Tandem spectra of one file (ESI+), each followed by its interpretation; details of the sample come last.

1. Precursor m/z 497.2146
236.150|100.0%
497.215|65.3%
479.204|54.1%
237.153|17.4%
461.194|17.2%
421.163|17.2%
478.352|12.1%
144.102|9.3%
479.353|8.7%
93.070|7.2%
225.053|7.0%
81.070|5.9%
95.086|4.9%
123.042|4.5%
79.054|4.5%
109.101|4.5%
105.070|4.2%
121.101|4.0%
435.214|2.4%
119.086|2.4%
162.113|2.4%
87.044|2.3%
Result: Main product ions: 479.204 C26H32NaO7+, 225.053 C12H10NaO3+, 93.070 C7H9+. Best ion formula, uncertain: C26H34NaO8+. It comes off at 11.7 min.

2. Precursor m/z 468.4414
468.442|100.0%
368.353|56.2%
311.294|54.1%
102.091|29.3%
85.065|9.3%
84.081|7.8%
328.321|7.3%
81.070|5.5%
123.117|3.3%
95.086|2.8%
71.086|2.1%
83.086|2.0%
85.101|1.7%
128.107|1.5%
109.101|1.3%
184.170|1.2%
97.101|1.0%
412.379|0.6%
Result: Main product ions: 368.353 C23H46NO2+, 311.294 C20H39O2+, 102.091 C5H12NO+, 85.065 C5H9O+. Likely CCCCCCCCCCCCCCCCCC(=O)OCCN1C(C)(C)CC(O)CC1(C)C or a close isomer (C29H57NO3, [M+H]+). Class: Fatty Acyls. It comes off at 11.7 min.
Structure candidates for C29H57NO3 [M+H]+, most likely first: 0.71 CCCCCCCCCCCCCCCCCC(=O)OCCN1C(C)(C)CC(O)CC1(C)C; 0.29 other

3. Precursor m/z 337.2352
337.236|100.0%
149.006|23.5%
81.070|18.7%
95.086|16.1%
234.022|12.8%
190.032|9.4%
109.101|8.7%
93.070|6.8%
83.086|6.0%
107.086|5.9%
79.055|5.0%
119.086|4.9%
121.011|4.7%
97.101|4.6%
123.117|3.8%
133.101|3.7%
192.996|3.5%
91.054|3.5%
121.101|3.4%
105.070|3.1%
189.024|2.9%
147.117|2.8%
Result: The ion is C20H33O4+. A better scan would help confirm this. It comes off at 11.7 min.

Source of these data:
Sample origin: Solanum lycopersicum
Mass spectrometer: Q Exactive
Preparation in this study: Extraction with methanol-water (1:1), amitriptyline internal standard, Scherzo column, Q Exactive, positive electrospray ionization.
Material: Surface
Method: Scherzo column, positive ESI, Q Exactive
Extract: moist swab (50% ethanol)
Title: Tomato Endophyte Positive Mode
Keywords: Tomato, Endophyte
